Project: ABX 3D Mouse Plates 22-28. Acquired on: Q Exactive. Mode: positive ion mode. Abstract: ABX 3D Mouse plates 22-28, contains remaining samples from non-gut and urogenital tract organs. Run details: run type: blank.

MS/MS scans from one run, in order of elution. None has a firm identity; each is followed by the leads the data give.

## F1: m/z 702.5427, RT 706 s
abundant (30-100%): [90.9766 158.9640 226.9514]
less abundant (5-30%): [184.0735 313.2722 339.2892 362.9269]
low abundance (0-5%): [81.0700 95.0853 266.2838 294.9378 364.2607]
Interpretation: Ion formula C39H77NO7P+; adduct and structure open. Some main peaks are unassigned, so the spectrum may be mixed.

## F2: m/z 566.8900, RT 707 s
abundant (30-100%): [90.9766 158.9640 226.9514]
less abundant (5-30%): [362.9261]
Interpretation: Reads as inorganic or metal-containing ion.

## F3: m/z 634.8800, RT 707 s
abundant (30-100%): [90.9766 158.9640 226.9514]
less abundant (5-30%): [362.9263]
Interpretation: Reads as inorganic or metal-containing ion.

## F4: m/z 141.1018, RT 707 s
abundant (30-100%): [99.0916 [C5H11N2+ (loss of C2H2O)] 118.9672 141.1021 [C7H13N2O+ (precursor)]]
less abundant (5-30%): [58.0655 [C3H8N+ (loss of C4H5NO)] 59.0608 [C2H7N2+ (loss of C5H6O)] 59.9307 67.9351 70.0654 [C4H8N+ (loss of C3H5NO)] 72.9373 74.0966 [C4H12N+ (loss of C3HNO)] 75.0998 82.0652 [C5H8N+ (loss of C2H5NO)] 83.0492 [C5H7O+ (loss of C2H6N2)] 96.0807 [C6H10N+ (loss of CH3NO)] 98.0712 98.0963 [C6H12N+ (loss of HNCO)] 100.0756 [C5H10NO+ (loss of C2H3N)] 100.1121 113.9634 116.9719 122.0712 123.0917 [C7H11N2+ (loss of H2O)]]
Interpretation: C7H13N2O+; most likely C7H12N2O as [M+H]+. No structure assigned.

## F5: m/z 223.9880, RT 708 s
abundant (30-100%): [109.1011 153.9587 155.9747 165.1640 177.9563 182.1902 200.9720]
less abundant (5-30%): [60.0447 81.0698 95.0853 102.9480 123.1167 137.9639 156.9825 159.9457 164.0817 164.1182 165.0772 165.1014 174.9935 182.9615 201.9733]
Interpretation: Reads as inorganic or metal-containing ion.

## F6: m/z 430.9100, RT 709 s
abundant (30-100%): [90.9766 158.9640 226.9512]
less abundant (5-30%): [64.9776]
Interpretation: Reads as inorganic or metal-containing ion.

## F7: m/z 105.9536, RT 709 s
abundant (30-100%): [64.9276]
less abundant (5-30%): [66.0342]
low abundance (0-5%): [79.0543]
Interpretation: Reads as inorganic or metal-containing ion. This scan alone may not settle the call.

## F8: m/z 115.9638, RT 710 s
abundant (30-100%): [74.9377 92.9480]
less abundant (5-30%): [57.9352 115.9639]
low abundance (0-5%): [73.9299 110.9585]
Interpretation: Reads as inorganic or metal-containing ion.

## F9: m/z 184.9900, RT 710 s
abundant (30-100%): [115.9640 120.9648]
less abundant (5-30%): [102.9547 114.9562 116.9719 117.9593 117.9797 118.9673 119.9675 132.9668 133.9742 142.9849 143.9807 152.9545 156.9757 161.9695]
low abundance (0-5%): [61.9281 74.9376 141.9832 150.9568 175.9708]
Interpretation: Reads as inorganic or metal-containing ion.

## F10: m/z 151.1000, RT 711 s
abundant (30-100%): [88.0042 93.0446 [C5H5N2+ (loss of C2H6N2)] 97.0095 110.0712 [C5H8N3+ (loss of C2H3N)] 134.0709 [C7H8N3+ (loss of NH3)] 151.0977 [C7H11N4+ (precursor)]]
less abundant (5-30%): [69.0450 [C3H5N2+ (loss of C4H6N2)] 78.9991 83.0604 [C4H7N2+ (loss of C3H4N2)] 109.0759 [C6H9N2+ (loss of CH2N2)] 110.0602 111.0201 111.0553 111.0665 [C4H7N4+ (loss of C3H4)] 115.9643 123.0914 124.0868 [C6H10N3+ (loss of HCN)] 128.9635 133.0758 133.9746 138.9801 146.9738]
Interpretation: Best ion formula, uncertain: C7H11N4+.

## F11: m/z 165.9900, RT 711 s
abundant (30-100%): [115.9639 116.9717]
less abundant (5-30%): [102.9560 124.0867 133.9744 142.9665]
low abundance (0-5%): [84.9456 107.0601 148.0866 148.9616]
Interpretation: Reads as inorganic or metal-containing ion.

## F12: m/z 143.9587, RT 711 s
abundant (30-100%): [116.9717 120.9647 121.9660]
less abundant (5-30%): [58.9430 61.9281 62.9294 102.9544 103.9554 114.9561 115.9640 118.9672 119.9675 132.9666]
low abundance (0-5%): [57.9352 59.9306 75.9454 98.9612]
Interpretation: Reads as inorganic or metal-containing ion.

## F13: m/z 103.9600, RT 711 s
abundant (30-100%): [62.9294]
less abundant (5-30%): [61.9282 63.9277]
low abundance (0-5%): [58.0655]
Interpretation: Reads as inorganic or metal-containing ion.

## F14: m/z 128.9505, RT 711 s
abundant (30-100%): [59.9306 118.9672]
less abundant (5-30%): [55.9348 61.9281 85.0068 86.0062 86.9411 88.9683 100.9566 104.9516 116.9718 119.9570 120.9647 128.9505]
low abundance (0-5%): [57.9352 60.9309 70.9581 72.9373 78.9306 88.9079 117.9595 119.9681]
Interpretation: Reads as inorganic or metal-containing ion.

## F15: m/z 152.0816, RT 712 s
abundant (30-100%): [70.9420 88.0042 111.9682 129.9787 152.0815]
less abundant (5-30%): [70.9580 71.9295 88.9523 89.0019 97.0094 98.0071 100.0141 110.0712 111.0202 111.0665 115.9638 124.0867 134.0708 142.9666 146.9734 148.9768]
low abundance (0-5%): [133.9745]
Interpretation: Best ion formula, uncertain: C7H10N3O+. Some main peaks are unassigned, so the spectrum may be mixed.
